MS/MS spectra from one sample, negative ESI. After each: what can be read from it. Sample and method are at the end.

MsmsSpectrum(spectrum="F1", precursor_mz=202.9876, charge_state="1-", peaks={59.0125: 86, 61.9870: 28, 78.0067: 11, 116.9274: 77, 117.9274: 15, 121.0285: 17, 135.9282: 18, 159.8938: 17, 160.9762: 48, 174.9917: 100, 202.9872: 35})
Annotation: Losses from the precursor: CO to 174.9917, C2H2O to 160.9762. RT 8.7 min. CE 24.

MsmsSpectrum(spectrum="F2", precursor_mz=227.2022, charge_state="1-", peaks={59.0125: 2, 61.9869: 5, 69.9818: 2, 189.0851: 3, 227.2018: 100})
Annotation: Best ion formula, uncertain: C14H27O2-. A better scan would help confirm this. RT 8.7 min. CE 24.

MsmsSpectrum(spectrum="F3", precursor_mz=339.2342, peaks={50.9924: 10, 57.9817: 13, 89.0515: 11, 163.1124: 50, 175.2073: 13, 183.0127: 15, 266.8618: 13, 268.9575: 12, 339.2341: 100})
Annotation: Best ion formula, uncertain: C23H31O2-. A better scan would help confirm this. The spectrum may be mixed. RT 8.7 min. CE 24.

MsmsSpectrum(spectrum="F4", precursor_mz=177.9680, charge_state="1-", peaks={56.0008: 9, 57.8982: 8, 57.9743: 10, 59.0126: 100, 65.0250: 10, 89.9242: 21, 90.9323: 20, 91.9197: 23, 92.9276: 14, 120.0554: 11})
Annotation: Likely inorganic or metal-containing ion. RT 8.8 min. CE 24.

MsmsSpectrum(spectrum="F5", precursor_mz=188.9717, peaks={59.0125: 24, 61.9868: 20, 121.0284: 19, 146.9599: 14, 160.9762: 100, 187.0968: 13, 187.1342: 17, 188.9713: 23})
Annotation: Likely inorganic or metal-containing ion. A better scan would help confirm this. RT 8.8 min. CE 24.

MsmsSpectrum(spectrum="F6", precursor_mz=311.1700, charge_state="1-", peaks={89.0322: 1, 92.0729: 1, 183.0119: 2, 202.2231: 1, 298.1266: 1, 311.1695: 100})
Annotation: Tentatively C11-LAS, CCCCCCC(CCCC)c1ccc(S(=O)(=O)O)cc1 or a related isomer (C17H28O3S, [M-H]-). RT 8.8 min. CE 24.

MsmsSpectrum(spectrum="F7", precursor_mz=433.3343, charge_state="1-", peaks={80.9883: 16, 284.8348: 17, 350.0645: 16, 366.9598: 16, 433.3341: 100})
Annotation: Best ion formula, uncertain: C27H45O4-. A better scan would help confirm this. RT 8.8 min. CE 24.

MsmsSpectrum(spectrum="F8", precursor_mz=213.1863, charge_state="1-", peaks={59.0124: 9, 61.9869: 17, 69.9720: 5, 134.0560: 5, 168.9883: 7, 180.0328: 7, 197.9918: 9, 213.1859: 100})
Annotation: Best ion formula, uncertain: C13H25O2-. A better scan would help confirm this. RT 8.8 min. CE 24.

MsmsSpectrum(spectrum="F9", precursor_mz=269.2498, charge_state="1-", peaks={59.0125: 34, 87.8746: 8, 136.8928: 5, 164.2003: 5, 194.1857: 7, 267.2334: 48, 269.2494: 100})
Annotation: Ion formula C17H33O2-; adduct and structure open. The spectrum may be mixed. RT 8.8 min. CE 24.

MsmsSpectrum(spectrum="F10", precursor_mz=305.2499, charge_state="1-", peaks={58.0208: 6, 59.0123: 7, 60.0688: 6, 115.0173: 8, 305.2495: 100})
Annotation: Best ion formula, uncertain: C20H33O2-. RT 8.8 min. CE 24.

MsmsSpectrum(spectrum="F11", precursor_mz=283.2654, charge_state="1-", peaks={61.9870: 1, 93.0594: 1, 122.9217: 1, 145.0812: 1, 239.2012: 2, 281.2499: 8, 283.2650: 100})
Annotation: Ion formula C18H35O2-; adduct and structure open. RT 8.8 min. CE 24.

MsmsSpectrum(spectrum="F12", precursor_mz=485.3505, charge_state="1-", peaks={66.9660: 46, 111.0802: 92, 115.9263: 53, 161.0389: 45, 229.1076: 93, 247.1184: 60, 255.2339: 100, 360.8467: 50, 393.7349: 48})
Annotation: Ion C27H49O7-, likely [M-H]- of C27H50O7; structure open. Likely class: Glycerolipids. A better scan would help confirm this. RT 8.8 min. CE 24.
Fragment ions: 255.2339 C16H31O2- | 247.1184 C11H19O6- | 229.1076 C11H17O5-

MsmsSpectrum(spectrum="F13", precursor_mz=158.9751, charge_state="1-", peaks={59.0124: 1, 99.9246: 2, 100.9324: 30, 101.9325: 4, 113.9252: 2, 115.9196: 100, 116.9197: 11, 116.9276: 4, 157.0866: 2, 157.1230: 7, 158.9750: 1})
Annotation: Likely inorganic or metal-containing ion. RT 8.8 min. CE 24.

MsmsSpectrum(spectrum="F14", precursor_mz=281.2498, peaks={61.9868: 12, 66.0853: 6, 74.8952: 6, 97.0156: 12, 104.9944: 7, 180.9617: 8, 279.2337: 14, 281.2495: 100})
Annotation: Best ion formula, uncertain: C18H33O2-. RT 8.9 min. CE 24.

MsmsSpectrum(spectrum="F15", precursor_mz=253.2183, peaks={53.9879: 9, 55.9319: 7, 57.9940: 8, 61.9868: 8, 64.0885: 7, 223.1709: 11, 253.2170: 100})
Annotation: Best ion formula, uncertain: C16H29O2-. RT 8.9 min. CE 24.

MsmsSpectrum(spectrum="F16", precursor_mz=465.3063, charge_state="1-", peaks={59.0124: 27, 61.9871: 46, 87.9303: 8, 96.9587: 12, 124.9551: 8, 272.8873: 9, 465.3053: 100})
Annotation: Best ion formula, uncertain: C27H45O4S-. RT 9.0 min. CE 24.

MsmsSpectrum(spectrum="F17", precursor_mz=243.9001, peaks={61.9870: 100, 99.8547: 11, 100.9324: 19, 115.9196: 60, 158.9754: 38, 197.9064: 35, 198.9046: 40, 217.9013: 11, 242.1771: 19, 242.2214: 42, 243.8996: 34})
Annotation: Likely inorganic or metal-containing ion. The spectrum may be mixed. RT 9.1 min. CE 24.

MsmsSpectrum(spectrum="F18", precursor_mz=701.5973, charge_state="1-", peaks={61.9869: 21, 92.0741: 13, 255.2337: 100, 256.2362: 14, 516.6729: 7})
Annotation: Formula candidates: C41H81O8- (41% of fragment height). RT 9.1 min. CE 24.

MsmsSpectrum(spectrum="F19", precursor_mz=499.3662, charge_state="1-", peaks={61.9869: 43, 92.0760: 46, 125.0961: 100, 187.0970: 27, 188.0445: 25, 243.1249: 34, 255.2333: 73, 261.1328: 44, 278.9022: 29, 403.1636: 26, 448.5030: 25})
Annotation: Best ion formula, uncertain: C28H51O7-. A better scan would help confirm this. RT 9.1 min. CE 24.

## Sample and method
Organism: Homo sapiens
Mass spectrometer: Thermo Q Exactive Orbitrap
Strain: mobilized peripheral blood CD34+ cells
Material: cultured cells
This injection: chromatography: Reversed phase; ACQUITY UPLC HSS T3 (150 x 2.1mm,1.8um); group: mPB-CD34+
Data set: IFN-inducible phospholipid levels govern endosomal antiviral immunity
Repository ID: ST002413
